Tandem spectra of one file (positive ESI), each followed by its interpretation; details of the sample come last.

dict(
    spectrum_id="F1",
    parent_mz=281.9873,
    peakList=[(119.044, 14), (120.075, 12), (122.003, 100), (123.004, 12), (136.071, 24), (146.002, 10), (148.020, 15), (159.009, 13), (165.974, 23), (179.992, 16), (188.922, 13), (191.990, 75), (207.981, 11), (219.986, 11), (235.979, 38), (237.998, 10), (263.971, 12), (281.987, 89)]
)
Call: Best ion formula, uncertain: C11H8NO4S2+. tR 1.0 min.

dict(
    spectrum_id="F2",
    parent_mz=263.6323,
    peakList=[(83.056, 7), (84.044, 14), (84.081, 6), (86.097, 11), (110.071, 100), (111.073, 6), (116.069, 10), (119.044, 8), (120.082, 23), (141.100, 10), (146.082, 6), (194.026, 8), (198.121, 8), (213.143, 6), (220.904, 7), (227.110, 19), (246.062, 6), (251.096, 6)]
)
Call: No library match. No formula scored well. tR 2.7 min.

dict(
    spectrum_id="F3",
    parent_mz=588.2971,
    peakList=[(136.057, 11), (187.107, 100, "C8H15N2O3+"), (188.107, 10), (202.080, 68), (203.080, 9, "C11H11N2O2+"), (257.122, 19), (259.109, 13), (260.119, 9, "C5H18N5O7+"), (268.091, 14), (275.137, 9, "C15H19N2O3+"), (285.116, 59), (286.110, 19), (287.094, 9), (298.123, 10), (303.125, 44), (304.137, 12), (384.181, 16), (396.219, 9)]
)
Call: Ion C24H42N7O10+, likely [M+H]+ of C24H41N7O10; structure open. Likely class: Carboxylic acids and derivatives. A better scan would help confirm this. Confidence 0.87. tR 2.7 min.

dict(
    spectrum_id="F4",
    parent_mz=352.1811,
    peakList=[(91.054, 14, "C7H7+"), (93.040, 10), (110.070, 27, "C5H8N3+"), (112.086, 13, "C5H10N3+"), (119.046, 12), (129.064, 10, "C5H9N2O2+"), (129.101, 13, "C6H13N2O+"), (130.084, 10, "C6H12NO2+"), (136.074, 100, "C8H10NO+"), (141.102, 9, "C7H13N2O+"), (146.065, 14), (152.080, 9, "C7H10N3O+"), (156.076, 12, "C6H10N3O2+"), (171.079, 9, "C12H11O+"), (204.135, 14, "C13H18NO+"), (221.127, 8, "C12H17N2O2+"), (245.073, 10), (255.083, 8)]
)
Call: Best ion formula, uncertain: C17H26N3O5+. A better scan would help confirm this. Confidence 0.82. tR 2.7 min.
Chance of each structure for C17H25N3O5 [M+H]+: Tyr-Leu-Gly, CC(C)CC(NC(=O)C(N)Cc1ccc(O)cc1)C(=O)NCC(=O)O (0.15); Tyr-Ile-Gly, CCC(C)C(NC(=O)C(N)Cc1ccc(O)cc1)C(=O)NCC(=O)O (0.07); Tyr-Gly-Ile, CCC(C)C(NC(=O)CNC(=O)C(N)Cc1ccc(O)cc1)C(=O)O (0.06); Tyr-Ala-Val, CC(NC(=O)C(N)Cc1ccc(O)cc1)C(=O)NC(C(=O)O)C(C)C (0.03); Leu-Tyr-Gly, CC(C)CC(N)C(=O)NC(Cc1ccc(O)cc1)C(=O)NCC(=O)O (0.03); none of these (0.66)

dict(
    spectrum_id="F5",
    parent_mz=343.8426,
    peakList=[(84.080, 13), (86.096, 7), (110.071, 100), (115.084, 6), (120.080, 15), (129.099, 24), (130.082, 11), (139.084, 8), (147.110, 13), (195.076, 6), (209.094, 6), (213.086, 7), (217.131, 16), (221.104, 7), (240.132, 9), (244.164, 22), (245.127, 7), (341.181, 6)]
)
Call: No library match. No formula scored well. Fragments with one fitting formula: 120.080 C8H10N+, 115.084 C5H11N2O+, 86.096 C5H12N+, 84.080 C5H10N+. tR 2.8 min.

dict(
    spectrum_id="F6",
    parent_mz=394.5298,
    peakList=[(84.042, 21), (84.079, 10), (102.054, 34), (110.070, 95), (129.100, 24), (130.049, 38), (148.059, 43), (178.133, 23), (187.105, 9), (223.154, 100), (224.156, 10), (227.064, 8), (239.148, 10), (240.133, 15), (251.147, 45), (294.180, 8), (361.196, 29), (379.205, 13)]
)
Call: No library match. No formula scored well. Fragments with one fitting formula: 130.049 C5H8NO3+, 102.054 C4H8NO2+, 84.079 C5H10N+. tR 2.8 min.

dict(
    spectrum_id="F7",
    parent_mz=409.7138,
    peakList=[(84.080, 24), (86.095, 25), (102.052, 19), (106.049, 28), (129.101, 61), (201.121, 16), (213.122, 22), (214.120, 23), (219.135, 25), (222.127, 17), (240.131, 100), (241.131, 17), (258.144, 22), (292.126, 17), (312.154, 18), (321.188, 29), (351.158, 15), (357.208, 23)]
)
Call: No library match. No formula scored well. Fragments with one fitting formula: 106.049 C3H8NO3+, 86.095 C5H12N+, 84.080 C5H10N+. tR 2.8 min.

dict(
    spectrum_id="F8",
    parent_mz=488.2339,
    peakList=[(86.058, 61), (110.070, 12, "C5H8N3+"), (140.070, 12, "C7H10NO2+"), (143.079, 48), (143.115, 14), (148.058, 16), (155.040, 11), (156.076, 13, "C6H10N3O2+"), (171.074, 84, "C7H11N2O3+"), (182.043, 17), (187.070, 17, "C7H11N2O4+"), (197.128, 14, "C10H17N2O2+"), (203.099, 16), (205.082, 65), (229.148, 16), (237.123, 12), (318.125, 100), (319.136, 20)]
)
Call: Best ion formula, uncertain: C24H34N5O4S+. A better scan would help confirm this. Confidence 0.66. tR 2.8 min.
Chance of each structure for C24H33N5O4S [M+H]+: Cc1ncsc1-c1ccc(CNC(=O)C2CC(O)CN2C(=O)C(NC(=O)CN)C(C)(C)C)cc1 (0.25); none of these (0.75)

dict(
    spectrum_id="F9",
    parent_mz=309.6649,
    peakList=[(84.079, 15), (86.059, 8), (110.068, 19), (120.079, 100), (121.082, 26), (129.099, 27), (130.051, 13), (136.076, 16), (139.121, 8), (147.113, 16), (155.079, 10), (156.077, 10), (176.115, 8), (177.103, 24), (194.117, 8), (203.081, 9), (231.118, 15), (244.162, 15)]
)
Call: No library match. No formula scored well. Fragments with one fitting formula: 86.059 C4H8NO+, 84.079 C5H10N+. tR 2.8 min.

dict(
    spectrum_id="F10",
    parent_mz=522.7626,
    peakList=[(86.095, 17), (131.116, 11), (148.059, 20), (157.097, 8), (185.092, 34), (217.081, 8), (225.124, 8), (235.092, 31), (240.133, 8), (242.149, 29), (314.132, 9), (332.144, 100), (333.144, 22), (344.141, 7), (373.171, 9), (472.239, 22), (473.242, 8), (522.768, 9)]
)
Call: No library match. No formula scored well. Fragments with one fitting formula: 86.095 C5H12N+. tR 2.8 min.

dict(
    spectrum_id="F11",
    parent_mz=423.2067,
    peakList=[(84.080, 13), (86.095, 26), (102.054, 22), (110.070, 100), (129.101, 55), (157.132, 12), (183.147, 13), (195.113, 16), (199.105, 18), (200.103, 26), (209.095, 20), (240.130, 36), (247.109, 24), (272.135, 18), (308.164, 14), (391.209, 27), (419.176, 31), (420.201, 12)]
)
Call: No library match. No formula scored well. Fragments with one fitting formula: 102.054 C4H8NO2+, 86.095 C5H12N+, 84.080 C5H10N+. tR 2.8 min.

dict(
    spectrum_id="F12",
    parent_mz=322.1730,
    peakList=[(86.094, 11, "C5H12N+"), (102.049, 6), (103.052, 12, "C8H7+"), (105.074, 6), (110.072, 24), (120.080, 100, "C8H10N+"), (121.085, 17), (129.099, 15), (141.098, 7), (149.059, 7, "C9H9O2+"), (156.070, 7), (166.087, 8), (169.014, 7), (178.106, 7, "C7H16NO4+"), (198.125, 6, "C14H16N+"), (223.101, 12), (231.127, 10), (232.127, 7, "C9H18N3O4+ loss of C7H6")]
)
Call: Ion C16H24N3O4+, likely [M+H]+ of C16H23N3O4; structure open. A better scan would help confirm this. Confidence 0.71. tR 2.9 min.
Chance of each structure for C16H23N3O4 [M+H]+: Val-Phe-Gly, CC(C)C(N)C(=O)NC(Cc1ccccc1)C(=O)NCC(=O)O (0.13); Phe-Val-Gly, CC(C)C(NC(=O)C(N)Cc1ccccc1)C(=O)NCC(=O)O (0.08); Val-Gly-Phe, CC(C)C(N)C(=O)NCC(=O)NC(Cc1ccccc1)C(=O)O (0.06); Phe-Gly-Val, CC(C)C(NC(=O)CNC(=O)C(N)Cc1ccccc1)C(=O)O (0.05); none of these (0.68)

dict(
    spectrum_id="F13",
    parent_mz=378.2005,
    peakList=[(110.068, 9), (116.070, 21, "C5H10NO2+"), (120.079, 9, "C8H10N+"), (129.099, 20, "C6H13N2O+"), (130.083, 10), (136.073, 100, "C8H10NO+"), (137.073, 8), (139.085, 10, "C7H11N2O+"), (147.049, 9), (167.082, 8), (183.153, 7), (190.121, 8, "C12H16NO+"), (195.080, 6, "C14H11O+"), (201.113, 7), (231.093, 8), (235.141, 9, "C13H19N2O2+"), (299.140, 8), (341.169, 6)]
)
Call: Best ion formula, uncertain: C19H28N3O5+. Confidence 0.56. tR 2.9 min.
Chance of each structure for C19H27N3O5 [M+H]+: Tyr-Val-Pro, CC(C)C(NC(=O)C(N)Cc1ccc(O)cc1)C(=O)N1CCCC1C(=O)O (0.23); Val-Tyr-Pro, CC(C)C(N)C(=O)NC(Cc1ccc(O)cc1)C(=O)N1CCCC1C(=O)O (0.19); none of these (0.58)

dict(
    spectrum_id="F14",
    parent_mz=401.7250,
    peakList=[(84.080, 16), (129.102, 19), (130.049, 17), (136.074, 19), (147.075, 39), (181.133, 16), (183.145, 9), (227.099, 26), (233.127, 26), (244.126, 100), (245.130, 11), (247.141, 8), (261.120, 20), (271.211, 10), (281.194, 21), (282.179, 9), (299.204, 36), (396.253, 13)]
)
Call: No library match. No formula scored well. Fragments with one fitting formula: 130.049 C5H8NO3+, 129.102 C6H13N2O+, 84.080 C5H10N+. tR 2.9 min.

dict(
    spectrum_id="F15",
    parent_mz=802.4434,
    peakList=[(129.097, 7), (147.076, 9, "C5H11N2O3+"), (183.150, 12), (233.130, 7, "C18H17+"), (244.129, 100), (257.117, 7), (260.120, 7), (261.118, 8), (299.200, 13), (407.184, 9), (429.239, 7), (504.243, 46), (505.245, 11), (559.320, 16), (560.334, 8), (656.309, 9), (785.415, 8, "C38H57N8O10+ loss of NH3"), (802.443, 69, "C38H60N9O10+ (precursor)")]
)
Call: Best ion formula, uncertain: C38H60N9O10+. Confidence 0.54. tR 2.9 min.
Chance of each structure for C38H59N9O10 [M+H]+: CC(NC(=O)C(N)CCCCN)C(=O)NC(C(=O)N1CCCC1C(=O)NC(Cc1ccc(O)cc1)C(=O)N1CCCC1C(=O)NC(CCC(N)=O)C(=O)O)C(C)C (0.21); none of these (0.79)

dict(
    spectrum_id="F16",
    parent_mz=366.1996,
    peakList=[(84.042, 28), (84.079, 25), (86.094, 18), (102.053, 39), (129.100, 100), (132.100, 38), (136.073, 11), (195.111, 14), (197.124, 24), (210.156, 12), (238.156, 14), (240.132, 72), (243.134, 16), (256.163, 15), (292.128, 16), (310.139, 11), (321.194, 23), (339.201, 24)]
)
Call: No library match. Formula candidates: C18H28N3O5+ (77% of fragment height). Fragments with one fitting formula: 102.053 C4H8NO2+, 84.079 C5H10N+. tR 2.9 min.

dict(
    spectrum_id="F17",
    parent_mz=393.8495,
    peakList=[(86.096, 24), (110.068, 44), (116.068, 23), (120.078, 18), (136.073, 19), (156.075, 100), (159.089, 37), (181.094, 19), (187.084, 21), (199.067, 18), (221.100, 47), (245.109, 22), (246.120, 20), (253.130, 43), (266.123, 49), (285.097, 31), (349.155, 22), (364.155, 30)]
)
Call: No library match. No formula scored well. Fragments with one fitting formula: 116.068 C5H10NO2+, 86.096 C5H12N+. tR 2.9 min.

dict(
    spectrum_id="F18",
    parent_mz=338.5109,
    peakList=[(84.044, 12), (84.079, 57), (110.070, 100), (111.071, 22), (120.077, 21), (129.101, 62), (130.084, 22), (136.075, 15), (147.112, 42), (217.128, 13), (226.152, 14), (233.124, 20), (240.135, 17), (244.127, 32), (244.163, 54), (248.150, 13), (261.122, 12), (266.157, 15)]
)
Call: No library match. No formula scored well. Fragments with one fitting formula: 84.079 C5H10N+, 84.044 C4H6NO+. tR 3.0 min.

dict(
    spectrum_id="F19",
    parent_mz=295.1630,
    peakList=[(84.077, 3), (91.053, 52, "C7H7+"), (92.056, 8), (94.058, 3), (103.055, 4), (107.048, 15, "C7H7O+"), (110.070, 9), (117.058, 4), (118.063, 4), (119.048, 44, "C8H7O+"), (119.091, 3), (120.053, 4), (124.037, 3), (136.074, 100, "C8H10NO+"), (137.014, 3), (137.077, 10), (176.117, 4), (223.156, 3)]
)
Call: [M+H]+ of C15H22N2O4; probably H-Tyr-Leu-OH, CC(C)CC(NC(=O)C(N)Cc1ccc(O)cc1)C(=O)O or a near isomer. Likely class: Carboxylic acids and derivatives. Confidence 0.90. tR 3.0 min.
Chance of each structure for C15H22N2O4 [M+H]+: H-Tyr-Leu-OH, CC(C)CC(NC(=O)C(N)Cc1ccc(O)cc1)C(=O)O (0.38); H-Tyr-Ile-OH, CCC(C)C(NC(=O)C(N)Cc1ccc(O)cc1)C(=O)O (0.09); none of these (0.53)

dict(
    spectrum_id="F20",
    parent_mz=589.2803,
    peakList=[(86.060, 13, "C4H8NO+"), (86.095, 10, "C5H12N+"), (102.055, 14, "C4H8NO2+"), (157.068, 10), (166.088, 12), (171.083, 12), (187.105, 100, "C8H15N2O3+"), (188.109, 17), (201.121, 13, "C9H17N2O3+"), (215.101, 59), (216.102, 14), (242.107, 11, "C5H16N5O6+"), (244.093, 18), (246.138, 19), (263.134, 10, "C9H19N4O5+"), (270.140, 11), (294.147, 12, "C19H20NO2+"), (354.131, 14)]
)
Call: Ion C24H41N6O11+, likely [M+H]+ of C24H40N6O11; structure open. A better scan would help confirm this. Confidence 0.91. tR 3.0 min.
Chance of each structure for C24H40N6O11 [M+H]+: CC(C)CC(NC(=O)C(CC(N)=O)NC(=O)C(CCC(=O)O)NC(=O)C(NC(=O)C(N)CC(=O)O)C(C)C)C(=O)O (in silico) (0.07); CCC(C)C(NC(=O)C(CC(N)=O)NC(=O)C(CCC(=O)O)NC(=O)C(NC(=O)C(N)CC(=O)O)C(C)C)C(=O)O (in silico) (0.04); none of these (0.89)

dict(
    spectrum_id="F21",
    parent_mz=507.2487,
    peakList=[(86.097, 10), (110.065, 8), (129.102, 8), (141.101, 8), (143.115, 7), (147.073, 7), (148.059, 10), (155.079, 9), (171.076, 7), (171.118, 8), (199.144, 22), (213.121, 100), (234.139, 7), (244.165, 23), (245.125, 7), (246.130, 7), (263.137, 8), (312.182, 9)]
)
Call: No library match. No formula scored well. Fragments with one fitting formula: 129.102 C6H13N2O+, 86.097 C5H12N+. tR 3.0 min.

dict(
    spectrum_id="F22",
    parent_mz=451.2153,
    peakList=[(86.096, 14, "C5H12N+"), (102.053, 21), (110.071, 16, "C5H8N3+"), (120.078, 42), (136.076, 12), (143.117, 12, "C7H15N2O+"), (156.073, 16), (183.113, 21, "C9H15N2O2+"), (185.161, 23), (187.071, 12, "C7H11N2O4+"), (201.121, 100, "C9H17N2O3+"), (211.107, 15, "C10H15N2O3+"), (223.107, 46, "C11H15N2O3+"), (224.113, 20), (224.174, 12, "C12H22N3O+"), (229.119, 26), (229.154, 13), (297.145, 12, "C19H21O3+")]
)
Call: Best ion formula, uncertain: C21H31N4O7+. Confidence 0.81. tR 3.0 min.

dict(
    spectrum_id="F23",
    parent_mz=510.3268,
    peakList=[(84.080, 4), (110.069, 4), (116.069, 7, "C5H10NO2+"), (129.101, 5, "C6H13N2O+"), (147.111, 3), (169.132, 5, "C9H17N2O+"), (171.147, 11, "C9H19N2O+"), (172.150, 4), (183.144, 6), (197.127, 8, "C10H17N2O2+"), (199.143, 22, "C10H19N2O2+"), (213.121, 100, "C10H17N2O3+"), (214.123, 18), (226.115, 11, "C10H16N3O3+"), (268.160, 3), (269.160, 4), (383.237, 3), (454.227, 3)]
)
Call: [M+H]+ of C25H43N5O6; probably CC(C)C(N)C(=O)NC(C(=O)NC(C(=O)N1CCCC1C(=O)N1CCCC1C(=O)O)C(C)C)C(C)C or a near isomer. Likely class: Polypeptides. Confidence 0.74. tR 3.1 min.
Chance of each structure for C25H43N5O6 [M+H]+: CC(C)C(N)C(=O)NC(C(=O)NC(C(=O)N1CCCC1C(=O)N1CCCC1C(=O)O)C(C)C)C(C)C (0.74); none of these (0.26)

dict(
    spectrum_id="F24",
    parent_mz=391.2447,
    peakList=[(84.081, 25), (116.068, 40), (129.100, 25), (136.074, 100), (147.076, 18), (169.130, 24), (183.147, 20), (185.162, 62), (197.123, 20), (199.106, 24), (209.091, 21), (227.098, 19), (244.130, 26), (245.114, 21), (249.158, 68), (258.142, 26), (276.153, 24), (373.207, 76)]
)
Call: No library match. No formula scored well. Fragments with one fitting formula: 84.081 C5H10N+. tR 3.1 min.

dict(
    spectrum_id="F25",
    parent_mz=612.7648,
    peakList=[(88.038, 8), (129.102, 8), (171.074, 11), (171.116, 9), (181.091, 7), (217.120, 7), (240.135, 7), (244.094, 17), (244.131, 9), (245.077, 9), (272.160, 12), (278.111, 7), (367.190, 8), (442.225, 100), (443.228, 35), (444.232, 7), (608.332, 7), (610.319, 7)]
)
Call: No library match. No formula scored well. Fragments with one fitting formula: 171.116 C13H15+, 88.038 C3H6NO2+. tR 3.1 min.

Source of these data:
Species: Mus musculus
Instrument: maXis
Preparation in this study: Fecal cultures exposed to bile acid conjugates, extracted, and analysed by LC-MS/MS on a Bruker maXis qTOF.
Material: fecal culture
Treatment: Gly-conjugated bile acid
Dose: 25 uM
Method: LC-MS maXis
Project: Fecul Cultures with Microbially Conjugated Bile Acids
Keywords: Bile acid
